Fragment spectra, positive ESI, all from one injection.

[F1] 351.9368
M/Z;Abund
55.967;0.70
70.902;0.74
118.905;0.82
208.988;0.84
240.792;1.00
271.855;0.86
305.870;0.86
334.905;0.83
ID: Reads as inorganic or metal-containing ion. tR 22.0 min. CE 35.

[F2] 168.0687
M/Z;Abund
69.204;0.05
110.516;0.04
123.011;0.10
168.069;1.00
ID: Composition C5H14NO3S+; not identified further. Possibly formed in the source. tR 22.0 min. CE 35.
Assigned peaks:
- m/z 123.011 C3H7O3S+
- m/z 168.069 precursor

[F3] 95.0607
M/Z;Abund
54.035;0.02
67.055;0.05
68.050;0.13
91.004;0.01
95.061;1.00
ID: C5H7N2+; most likely C5H6N2 as [M+H]+. No structure assigned. tR 22.0 min. CE 35.
Chance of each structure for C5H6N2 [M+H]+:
- 2-methylpyrazine, Cc1cnccn1, p=18%
- 1-Vinylimidazole, C=Cn1ccnc1, p=7%
- something else, p=75%
Assigned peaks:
- m/z 54.035 C3H4N+
- m/z 68.050 C4H6N+
- m/z 95.061 precursor

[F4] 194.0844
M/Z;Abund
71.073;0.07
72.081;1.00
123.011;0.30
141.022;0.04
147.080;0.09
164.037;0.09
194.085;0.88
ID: Tentative composition C7H16NO3S+. tR 22.1 min. CE 35.
Assigned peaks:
- m/z 72.081 C4H10N+
- m/z 123.011 C3H7O3S+
- m/z 164.037 C5H10NO3S+
- m/z 194.085 precursor

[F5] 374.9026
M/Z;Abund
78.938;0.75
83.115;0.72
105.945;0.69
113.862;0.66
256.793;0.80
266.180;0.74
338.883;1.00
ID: Reads as inorganic or metal-containing ion. tR 22.1 min. CE 35.

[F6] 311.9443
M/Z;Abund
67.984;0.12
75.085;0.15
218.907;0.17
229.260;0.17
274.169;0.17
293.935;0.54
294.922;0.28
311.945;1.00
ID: Reads as inorganic or metal-containing ion. tR 22.2 min. CE 35.

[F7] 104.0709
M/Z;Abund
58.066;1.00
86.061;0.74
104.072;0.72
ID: [M+H]+ of C4H9NO2; a weak lead is 3-aminoisobutanoic acid, CC(CN)C(=O)O or something close to it. tR 22.2 min. CE 35.
Chance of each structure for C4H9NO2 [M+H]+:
- 3-aminoisobutanoic acid, CC(CN)C(=O)O, p=50%
- something else, p=50%
Assigned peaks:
- m/z 58.066 C3H8N+
- m/z 86.061 C4H8NO+
- m/z 104.072 precursor

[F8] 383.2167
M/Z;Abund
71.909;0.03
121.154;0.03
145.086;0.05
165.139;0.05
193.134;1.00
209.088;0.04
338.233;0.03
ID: Low-mass fragments fit 145.086 C7H13O3+. Ranked ion formulas (unconfirmed): C19H31N2O6+ (score 0.49, explains 66%). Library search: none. tR 22.2 min. CE 35.

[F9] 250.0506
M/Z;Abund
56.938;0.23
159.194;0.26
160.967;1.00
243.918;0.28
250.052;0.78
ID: Reads as inorganic or metal-containing ion. tR 22.3 min. CE 35.

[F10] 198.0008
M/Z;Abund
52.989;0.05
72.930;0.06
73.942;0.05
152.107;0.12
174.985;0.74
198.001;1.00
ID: Reads as inorganic or metal-containing ion. tR 22.3 min. CE 35.

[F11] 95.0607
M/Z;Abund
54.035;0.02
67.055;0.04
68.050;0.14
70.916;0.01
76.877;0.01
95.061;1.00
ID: C5H7N2+; most likely C5H6N2 as [M+H]+. No structure assigned. tR 22.4 min. CE 35.
Chance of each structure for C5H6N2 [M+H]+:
- 2-methylpyrazine, Cc1cnccn1, p=18%
- 1-Vinylimidazole, C=Cn1ccnc1, p=7%
- something else, p=75%
Assigned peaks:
- m/z 54.035 C3H4N+
- m/z 68.050 C4H6N+
- m/z 95.061 precursor

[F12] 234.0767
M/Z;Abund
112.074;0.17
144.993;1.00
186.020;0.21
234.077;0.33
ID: Tentatively C[N+](C)(CCO)CCCS(=O)(=O)[O-] (C7H17NO4S, [M+Na]+). tR 22.4 min. CE 35.
Chance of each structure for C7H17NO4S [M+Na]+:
- C[N+](C)(CCO)CCCS(=O)(=O)[O-], p=52%
- something else, p=48%
Assigned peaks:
- m/z 112.074 C4H11NNaO+
- m/z 144.993 C3H6NaO3S+
- m/z 234.077 precursor

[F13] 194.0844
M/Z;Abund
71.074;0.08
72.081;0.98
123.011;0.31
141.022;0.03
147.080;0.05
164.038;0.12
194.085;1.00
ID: Tentative composition C7H16NO3S+. tR 22.5 min. CE 35.
Assigned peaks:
- m/z 72.081 C4H10N+
- m/z 123.011 C3H7O3S+
- m/z 164.038 C5H10NO3S+
- m/z 194.085 precursor

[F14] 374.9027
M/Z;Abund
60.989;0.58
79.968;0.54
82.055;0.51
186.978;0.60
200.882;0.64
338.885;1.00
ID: Reads as inorganic or metal-containing ion. tR 22.6 min. CE 35.

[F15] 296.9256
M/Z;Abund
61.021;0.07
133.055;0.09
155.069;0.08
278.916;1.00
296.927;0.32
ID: Tentative composition C5H7NaO7PS2+. A better scan would help confirm this. tR 22.6 min. CE 35.
Assigned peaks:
- m/z 278.916 C5H5NaO6PS2+
- m/z 296.927 precursor

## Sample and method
Organism or sample type: Mus musculus
Instrument: Thermo Q Exactive Orbitrap
Material: placenta
Genotype: wild type
Method: HILIC, polarity switching, 13C-glucose tracing
Run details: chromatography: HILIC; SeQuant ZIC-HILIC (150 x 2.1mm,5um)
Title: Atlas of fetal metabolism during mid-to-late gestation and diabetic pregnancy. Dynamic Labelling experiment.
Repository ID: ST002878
